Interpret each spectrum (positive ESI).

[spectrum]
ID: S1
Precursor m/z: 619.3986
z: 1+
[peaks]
> 81.070:0.02
> 93.070:0.02
> 95.086:0.03
> 107.086:0.06 = C8H11+
> 109.101:0.03
> 119.049:0.11 = C8H7O+
> 119.086:0.02
> 133.101:0.02
> 135.116:0.02
> 147.044:1.00 = C9H7O2+
> 161.132:0.02
> 165.055:0.42 = C9H9O3+
> 177.164:0.03
> 189.164:0.05 = C14H21+
> 201.165:0.03
> 203.180:0.11 = C15H23+
> 205.159:0.15 = C14H21O+
> 409.345:0.09 = C29H45O+
Annotation: [M+H]+ of C39H54O6; a weak lead is 3-O-cis-Coumaroylmaslinic acid, CC1(C)CCC2(C(=O)O)CCC3(C)C(=CCC4C5(C)CC(O)C(OC(=O)C=Cc6ccc(O)cc6)C(C)(C)C5CCC43C)C2C1 or something close to it. Class: Prenol lipids. (p = 0.52). RT = 333 s.
Structure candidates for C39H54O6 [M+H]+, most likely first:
  0.19 3-O-cis-Coumaroylmaslinic acid, CC1(C)CCC2(C(=O)O)CCC3(C)C(=CCC4C5(C)CC(O)C(OC(=O)C=Cc6ccc(O)cc6)C(C)(C)C5CCC43C)C2C1
  0.08 CC1CCC2(C(=O)O)CCC3(C)C(=CCC4C5(C)CC(O)C(OC(=O)C=Cc6ccc(O)cc6)C(C)(C)C5CCC43C)C2C1C
  0.73 not listed

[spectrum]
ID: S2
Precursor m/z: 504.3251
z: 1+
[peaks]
> 263.047:0.23 = C13H12O4P+
> 319.109:0.45 = C17H20O4P+
> 375.172:1.00 = C21H28O4P+
> 431.235:0.46 = C25H36O4P+ (C4H11N lost)
> 487.297:0.23 = C29H44O4P+ (NH3 lost)
Annotation: Tentatively CC(C)(C)c1cc2c(c(C(C)(C)C)c1)OP(=O)(O)Oc1c(cc(C(C)(C)C)cc1C(C)(C)C)C2 (C29H43O4P, [M+NH4]+). (p = 0.63). RT = 351 s.
Structure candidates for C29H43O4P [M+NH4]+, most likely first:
  0.63 CC(C)(C)c1cc2c(c(C(C)(C)C)c1)OP(=O)(O)Oc1c(cc(C(C)(C)C)cc1C(C)(C)C)C2
  0.37 not listed

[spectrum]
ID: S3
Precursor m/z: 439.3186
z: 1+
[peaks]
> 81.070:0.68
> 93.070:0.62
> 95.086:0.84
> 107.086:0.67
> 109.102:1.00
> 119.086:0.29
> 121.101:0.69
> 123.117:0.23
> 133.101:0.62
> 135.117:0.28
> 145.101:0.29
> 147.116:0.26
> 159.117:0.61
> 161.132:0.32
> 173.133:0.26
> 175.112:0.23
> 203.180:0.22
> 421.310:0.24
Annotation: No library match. Tentative formulas, best first: C22H48O6P+, score 0.54; C24H43N2O5+, score 0.30; C27H44NaO3+, score 0.08. Top candidate: [M+H]+ of C22H47O6P. If C22H48O6P+: fragment formulas: 421.310 C22H46O5P+, 203.180 C15H23+, 175.112 C12H15O+, 173.133 C13H17+, 161.132 C12H17+, 159.117 C12H15+, 147.116 C11H15+, 145.101 C11H13+, 135.117 C10H15+, 133.101 C10H13+, 123.117 C9H15+, 121.101 C9H13+, 119.086 C9H11+, 109.102 C8H13+, 107.086 C8H11+, 95.086 C7H11+, 93.070 C7H9+, 81.070 C6H9+. RT = 318 s

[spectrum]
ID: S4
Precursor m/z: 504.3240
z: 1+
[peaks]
> 263.047:0.23 = C13H12O4P+
> 319.109:0.49 = C17H20O4P+
> 375.172:1.00 = C21H28O4P+
> 431.235:0.49 = C25H36O4P+ (C4H11N lost)
> 487.297:0.28 = C29H44O4P+ (NH3 lost)
Annotation: Tentatively CC(C)(C)c1cc2c(c(C(C)(C)C)c1)OP(=O)(O)Oc1c(cc(C(C)(C)C)cc1C(C)(C)C)C2 (C29H43O4P, [M+NH4]+). (p = 0.63). RT = 346 s.
Structure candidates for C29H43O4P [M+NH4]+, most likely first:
  0.63 CC(C)(C)c1cc2c(c(C(C)(C)C)c1)OP(=O)(O)Oc1c(cc(C(C)(C)C)cc1C(C)(C)C)C2
  0.37 not listed

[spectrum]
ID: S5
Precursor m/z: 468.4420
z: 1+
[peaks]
> 81.070:0.05 = C6H9+
> 84.081:0.05 = C5H10N+
> 85.065:0.05 = C5H9O+
> 90.034:0.01
> 95.086:0.02
> 102.091:0.18 = C5H12NO+
> 109.101:0.01
> 121.101:0.01
> 123.117:0.04 = C9H15+
> 151.112:0.01
> 184.167:0.02
> 300.215:0.01
> 311.294:0.53 = C20H39O2+
> 311.329:0.02
> 328.321:0.11 = C20H42NO2+
> 368.352:0.72 = C23H46NO2+
> 394.936:0.01
> 468.442:1.00 = C29H58NO3+ precursor
Annotation: Likely CCCCCCCCCCCCCCCCCC(=O)OCCN1C(C)(C)CC(O)CC1(C)C or a close isomer (C29H57NO3, [M+H]+). Class: Fatty Acyls. (p = 0.71). RT = 323 s.
Structure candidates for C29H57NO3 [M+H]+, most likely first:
  0.71 CCCCCCCCCCCCCCCCCC(=O)OCCN1C(C)(C)CC(O)CC1(C)C
  0.29 not listed

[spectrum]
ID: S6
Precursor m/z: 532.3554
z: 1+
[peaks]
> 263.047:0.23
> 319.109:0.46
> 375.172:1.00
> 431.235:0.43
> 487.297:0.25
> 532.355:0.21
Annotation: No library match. Tentative formulas, best first: C31H51NO4P+, score 0.39. Precursor loses C2H7N to 487.297. RT = 333 s

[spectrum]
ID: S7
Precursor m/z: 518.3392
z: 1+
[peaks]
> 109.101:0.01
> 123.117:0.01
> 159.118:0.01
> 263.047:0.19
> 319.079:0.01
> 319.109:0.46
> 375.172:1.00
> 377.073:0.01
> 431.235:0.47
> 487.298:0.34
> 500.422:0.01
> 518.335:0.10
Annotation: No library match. Tentative formulas, best first: C30H49NO4P+, score 0.24. Precursor loses CH5N to 487.298. RT = 341 s

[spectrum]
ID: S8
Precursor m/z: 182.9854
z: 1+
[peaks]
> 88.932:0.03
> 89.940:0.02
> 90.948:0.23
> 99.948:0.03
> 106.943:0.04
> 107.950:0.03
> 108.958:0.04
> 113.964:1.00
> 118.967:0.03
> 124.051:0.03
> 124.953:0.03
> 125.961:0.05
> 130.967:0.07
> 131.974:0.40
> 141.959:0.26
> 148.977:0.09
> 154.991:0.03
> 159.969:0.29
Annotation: Reads as inorganic or metal-containing ion. (p = 0.80). RT = 322 s

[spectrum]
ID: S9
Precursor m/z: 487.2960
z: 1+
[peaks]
> 81.070:0.01
> 95.086:0.05 = C7H11+
> 107.085:0.01
> 109.101:0.02
> 121.101:0.02
> 147.117:0.02
> 161.133:0.01
> 171.118:0.01
> 173.133:0.02
> 187.151:0.01
> 263.047:0.44 = C13H12O4P+
> 319.075:0.02
> 319.110:0.48 = C17H20O4P+
> 375.172:1.00 = C21H28O4P+
> 431.234:0.22 = C25H36O4P+ (C4H8 lost)
> 446.790:0.01
> 451.309:0.01
> 487.289:0.02
Annotation: Tentatively CC(C)(C)c1cc2c(c(C(C)(C)C)c1)OP(=O)(O)Oc1c(cc(C(C)(C)C)cc1C(C)(C)C)C2 (C29H43O4P, [M+H]+). Class: Organic phosphoric acids and derivatives. (p = 0.54). RT = 341 s.
Structure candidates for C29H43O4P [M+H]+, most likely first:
  0.54 CC(C)(C)c1cc2c(c(C(C)(C)C)c1)OP(=O)(O)Oc1c(cc(C(C)(C)C)cc1C(C)(C)C)C2
  0.04 CC(C)(C)c1ccc2c(C(C)(C)C)c1Cc1c(C(C)(C)C)ccc(c1C(C)(C)C)OP(=O)(O)O2
  0.04 COP1(=O)Oc2c(cc(C(C)(C)C)cc2C(C)(C)C)-c2cc(C(C)(C)C)cc(C(C)(C)C)c2O1
  0.04 CC(C)(C)c1cc2c(c(C(C)(C)C)c1)Cc1c(cc(C(C)(C)C)cc1C(C)(C)C)OP(=O)(O)O2
  0.34 not listed

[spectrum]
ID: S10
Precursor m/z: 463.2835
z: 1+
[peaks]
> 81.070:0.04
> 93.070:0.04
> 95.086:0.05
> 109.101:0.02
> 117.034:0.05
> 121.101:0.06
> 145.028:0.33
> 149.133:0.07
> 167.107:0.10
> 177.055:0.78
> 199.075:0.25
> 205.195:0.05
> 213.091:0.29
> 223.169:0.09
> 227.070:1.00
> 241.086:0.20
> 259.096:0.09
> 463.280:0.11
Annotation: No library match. Tentative formulas, best first: C30H39O4+, score 0.34; C23H44O7P+, score 0.20. Low-mass fragments fit 149.133 C11H17+, 121.101 C9H13+. RT = 343 s

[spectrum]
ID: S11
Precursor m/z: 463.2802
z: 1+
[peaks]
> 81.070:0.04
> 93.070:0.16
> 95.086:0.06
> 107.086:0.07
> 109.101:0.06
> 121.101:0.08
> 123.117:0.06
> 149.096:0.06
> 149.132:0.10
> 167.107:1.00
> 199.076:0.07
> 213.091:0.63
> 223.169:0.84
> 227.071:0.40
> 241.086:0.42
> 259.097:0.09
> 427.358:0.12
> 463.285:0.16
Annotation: Reads as siloxane background ion. A better scan would help confirm this. (p = 0.92). RT = 338 s

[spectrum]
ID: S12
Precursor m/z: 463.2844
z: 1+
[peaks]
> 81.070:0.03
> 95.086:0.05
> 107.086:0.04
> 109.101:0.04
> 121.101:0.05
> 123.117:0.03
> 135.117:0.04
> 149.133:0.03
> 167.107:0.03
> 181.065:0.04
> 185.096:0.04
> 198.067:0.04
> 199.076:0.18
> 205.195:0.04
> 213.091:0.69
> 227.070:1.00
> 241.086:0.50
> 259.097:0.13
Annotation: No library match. Tentative formulas, best first: C30H39O4+, score 0.82; C22H43N2O6S+, score 0.16. Top candidate: [M+H]+ of C30H38O4. If C30H39O4+: peaks explained: 259.097 C15H15O4+, 241.086 C15H13O3+, 227.070 C14H11O3+, 213.091 C14H13O2+, 205.195 C15H25+, 199.076 C13H11O2+, 181.065 C13H9O+, 121.101 C9H13+, 95.086 C7H11+. RT = 336 s

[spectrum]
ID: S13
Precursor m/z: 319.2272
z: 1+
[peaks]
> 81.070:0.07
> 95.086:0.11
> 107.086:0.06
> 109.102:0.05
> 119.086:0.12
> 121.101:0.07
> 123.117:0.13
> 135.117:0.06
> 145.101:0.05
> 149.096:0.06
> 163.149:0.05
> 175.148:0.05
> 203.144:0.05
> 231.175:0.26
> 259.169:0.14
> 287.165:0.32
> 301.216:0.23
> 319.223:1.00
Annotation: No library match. No confident formula. Precursor loses H2O to 301.216. Low-mass fragments fit 163.149 C12H19+, 149.096 C10H13O+, 145.101 C11H13+, 135.117 C10H15+, 123.117 C9H15+, 121.101 C9H13+, 119.086 C9H11+, 109.102 C8H13+, 107.086 C8H11+, 95.086 C7H11+, 81.070 C6H9+. RT = 320 s

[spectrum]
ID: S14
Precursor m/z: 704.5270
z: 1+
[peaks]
> 79.055:0.02
> 81.070:0.18 = C6H9+
> 83.086:0.06 = C6H11+
> 85.101:0.11 = C6H13+
> 91.054:0.02
> 93.070:0.02
> 95.086:0.24 = C7H11+
> 97.101:0.07 = C7H13+
> 105.070:0.02
> 109.101:0.10 = C8H13+
> 123.117:0.07 = C9H15+
> 137.132:0.02
> 149.132:0.02
> 161.132:0.03
> 164.093:0.02
> 169.026:0.07 = C4H10O5P+
> 263.238:0.02
> 575.503:1.00 = C37H67O4+
Annotation: [M+NH4]+ of C38H71O8P; a weak lead is CCCCCC=CCC=CCCCCCCCC(=O)OC(COC(=O)CCCCCCCCCCCCCCC)COP(=O)(O)OC or something close to it. Class: Glycerophospholipids. (p = 0.55). RT = 342 s.
Structure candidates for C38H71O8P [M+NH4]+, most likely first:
  0.55 CCCCCC=CCC=CCCCCCCCC(=O)OC(COC(=O)CCCCCCCCCCCCCCC)COP(=O)(O)OC
  0.04 CCCCCC=CCC=CCCCCCCCC(=O)OCC(COP(=O)(O)OC)OC(=O)CCCCCCCCCCCCCCC (in silico)
  0.03 CCCCCC=CCCCCCCCC(=O)OCC(COP(=O)(O)OC)OC(=O)CCCCCCCC=CCCCCCCCCC
  0.38 not listed

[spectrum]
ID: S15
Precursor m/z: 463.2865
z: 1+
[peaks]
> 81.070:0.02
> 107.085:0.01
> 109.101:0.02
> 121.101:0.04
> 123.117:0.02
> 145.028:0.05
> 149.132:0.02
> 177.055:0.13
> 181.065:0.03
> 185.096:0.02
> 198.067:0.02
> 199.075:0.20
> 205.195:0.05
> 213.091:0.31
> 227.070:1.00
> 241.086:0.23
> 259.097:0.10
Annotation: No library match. Tentative formulas, best first: C30H39O4+, score 0.24. RT = 335 s

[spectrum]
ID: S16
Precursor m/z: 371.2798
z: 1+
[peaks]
> 81.070:0.16 = C6H9+
> 83.086:0.11 = C6H11+
> 93.070:0.08 = C7H9+
> 95.086:0.20 = C7H11+
> 97.101:0.09 = C7H13+
> 107.086:0.06 = C8H11+
> 109.101:0.16 = C8H13+
> 121.101:0.16 = C9H13+
> 123.117:0.11 = C9H15+
> 135.117:0.11 = C10H15+
> 149.133:0.09 = C11H17+
> 187.112:1.00 = C13H15O+
> 205.195:0.08 = C15H25+
> 223.206:0.06 = C15H27O+
> 269.188:0.07
> 287.222:0.08 = C16H31O4+ (C5H8O lost)
> 315.253:0.09 = C18H35O4+ (C3H4O lost)
> 335.295:0.06
Annotation: Tentative composition C21H39O5+. (p = 0.57). RT = 320 s

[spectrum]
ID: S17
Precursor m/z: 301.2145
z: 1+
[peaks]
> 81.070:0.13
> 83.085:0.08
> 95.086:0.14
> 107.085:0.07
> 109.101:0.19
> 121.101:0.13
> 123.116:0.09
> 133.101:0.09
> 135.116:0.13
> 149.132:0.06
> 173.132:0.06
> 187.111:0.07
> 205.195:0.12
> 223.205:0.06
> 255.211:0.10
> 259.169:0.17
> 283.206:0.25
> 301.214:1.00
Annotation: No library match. No confident formula. Low-mass fragments fit 173.132 C13H17+, 149.132 C11H17+, 135.116 C10H15+, 133.101 C10H13+, 123.116 C9H15+, 121.101 C9H13+, 109.101 C8H13+, 107.085 C8H11+, 95.086 C7H11+, 83.085 C6H11+, 81.070 C6H9+. RT = 323 s

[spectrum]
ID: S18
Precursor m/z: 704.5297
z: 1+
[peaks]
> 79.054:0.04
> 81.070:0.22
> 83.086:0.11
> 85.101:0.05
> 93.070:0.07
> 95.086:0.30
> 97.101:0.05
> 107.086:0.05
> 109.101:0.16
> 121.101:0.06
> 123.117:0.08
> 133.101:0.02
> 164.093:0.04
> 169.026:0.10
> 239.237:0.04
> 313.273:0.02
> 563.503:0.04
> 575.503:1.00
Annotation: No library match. Tentative formulas, best first: C38H74NO10+, score 0.42. Low-mass fragments fit 123.117 C9H15+, 121.101 C9H13+, 109.101 C8H13+, 97.101 C7H13+, 95.086 C7H11+, 93.070 C7H9+, 85.101 C6H13+, 83.086 C6H11+, 81.070 C6H9+. RT = 337 s

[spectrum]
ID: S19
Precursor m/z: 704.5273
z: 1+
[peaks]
> 79.055:0.04 = C6H7+
> 81.070:0.26 = C6H9+
> 83.086:0.10 = C6H11+
> 85.101:0.09 = C6H13+
> 86.097:0.05
> 93.070:0.07 = C7H9+
> 95.086:0.30 = C7H11+
> 97.101:0.07 = C7H13+
> 107.086:0.04 = C8H11+
> 109.101:0.14 = C8H13+
> 121.101:0.05 = C9H13+
> 123.117:0.07 = C9H15+
> 169.027:0.09 = C4H10O5P+
> 184.073:0.09 = C5H15NO4P+
> 239.237:0.06 = C16H31O+
> 313.273:0.04 = C19H37O3+
> 563.501:0.05
> 575.504:1.00 = C37H67O4+
Annotation: [M+NH4]+ of C38H71O8P; a weak lead is CCCCCC=CCC=CCCCCCCCC(=O)OC(COC(=O)CCCCCCCCCCCCCCC)COP(=O)(O)OC or something close to it. Class: Glycerophospholipids. (p = 0.55). RT = 331 s.
Structure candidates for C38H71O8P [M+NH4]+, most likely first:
  0.55 CCCCCC=CCC=CCCCCCCCC(=O)OC(COC(=O)CCCCCCCCCCCCCCC)COP(=O)(O)OC
  0.04 CCCCCC=CCC=CCCCCCCCC(=O)OCC(COP(=O)(O)OC)OC(=O)CCCCCCCCCCCCCCC (in silico)
  0.03 CCCCCC=CCCCCCCCC(=O)OCC(COP(=O)(O)OC)OC(=O)CCCCCCCC=CCCCCCCCCC
  0.38 not listed

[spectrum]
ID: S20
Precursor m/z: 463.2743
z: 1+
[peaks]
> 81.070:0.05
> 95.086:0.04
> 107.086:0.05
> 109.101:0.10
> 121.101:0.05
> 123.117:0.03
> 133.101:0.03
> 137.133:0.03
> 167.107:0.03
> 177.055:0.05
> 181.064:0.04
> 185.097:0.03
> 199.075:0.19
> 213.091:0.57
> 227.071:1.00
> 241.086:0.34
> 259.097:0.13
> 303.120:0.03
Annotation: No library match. No confident formula. Low-mass fragments fit 121.101 C9H13+, 109.101 C8H13+. RT = 330 s

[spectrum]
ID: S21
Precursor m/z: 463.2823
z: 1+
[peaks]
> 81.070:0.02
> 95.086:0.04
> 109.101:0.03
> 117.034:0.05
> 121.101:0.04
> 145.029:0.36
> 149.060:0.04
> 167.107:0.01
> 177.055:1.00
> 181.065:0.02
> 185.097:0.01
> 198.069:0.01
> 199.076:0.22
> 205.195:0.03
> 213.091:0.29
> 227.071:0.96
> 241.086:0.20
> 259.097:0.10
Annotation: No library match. Tentative formulas, best first: C23H44O7P+, score 0.59; C28H40NaO4+, score 0.09. Top candidate: [M+H]+ of C23H43O7P. If C23H44O7P+: peaks explained: 213.091 C14H13O2+, 199.076 C13H11O2+, 177.055 C10H9O3+, 145.029 C9H5O2+, 121.101 C9H13+, 117.034 C8H5O+. RT = 333 s

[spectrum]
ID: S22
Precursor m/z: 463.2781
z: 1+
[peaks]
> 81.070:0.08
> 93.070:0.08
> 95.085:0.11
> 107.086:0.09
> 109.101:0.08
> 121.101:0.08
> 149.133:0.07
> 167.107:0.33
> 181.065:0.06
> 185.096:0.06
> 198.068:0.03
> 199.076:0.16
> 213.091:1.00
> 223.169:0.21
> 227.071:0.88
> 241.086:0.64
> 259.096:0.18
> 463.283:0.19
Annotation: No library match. No confident formula. Low-mass fragments fit 149.133 C11H17+, 121.101 C9H13+, 109.101 C8H13+, 107.086 C8H11+, 95.085 C7H11+, 93.070 C7H9+, 81.070 C6H9+. RT = 337 s

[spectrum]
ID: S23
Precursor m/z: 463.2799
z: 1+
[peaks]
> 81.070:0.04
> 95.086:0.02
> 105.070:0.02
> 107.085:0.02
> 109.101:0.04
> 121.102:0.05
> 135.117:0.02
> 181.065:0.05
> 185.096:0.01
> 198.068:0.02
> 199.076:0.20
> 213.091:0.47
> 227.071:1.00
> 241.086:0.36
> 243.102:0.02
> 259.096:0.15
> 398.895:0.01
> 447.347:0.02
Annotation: Reads as siloxane background ion. A better scan would help confirm this. (p = 0.93). RT = 329 s

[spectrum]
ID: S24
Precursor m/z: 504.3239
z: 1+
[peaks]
> 263.047:0.23 = C13H12O4P+
> 319.109:0.45 = C17H20O4P+
> 375.172:1.00 = C21H28O4P+
> 431.235:0.46 = C25H36O4P+ (C4H11N lost)
> 487.297:0.26 = C29H44O4P+ (NH3 lost)
Annotation: Tentatively CC(C)(C)c1cc2c(c(C(C)(C)C)c1)OP(=O)(O)Oc1c(cc(C(C)(C)C)cc1C(C)(C)C)C2 (C29H43O4P, [M+NH4]+). (p = 0.63). RT = 335 s.
Structure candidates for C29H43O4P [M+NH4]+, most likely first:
  0.63 CC(C)(C)c1cc2c(c(C(C)(C)C)c1)OP(=O)(O)Oc1c(cc(C(C)(C)C)cc1C(C)(C)C)C2
  0.37 not listed

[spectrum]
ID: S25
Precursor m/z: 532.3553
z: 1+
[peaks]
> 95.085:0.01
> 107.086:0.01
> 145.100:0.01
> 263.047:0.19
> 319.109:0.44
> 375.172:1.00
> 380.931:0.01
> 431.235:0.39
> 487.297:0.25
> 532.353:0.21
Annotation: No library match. Tentative formulas, best first: C31H51NO4P+, score 0.37. Precursor loses C2H7N to 487.297. RT = 344 s

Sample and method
Species: Cucumis melo
Mass spectrometer: Q Exactive
Sample: treatment: Bacillus FZB42; material: root
Title: bacterized plants
Tags: Bacterized plants
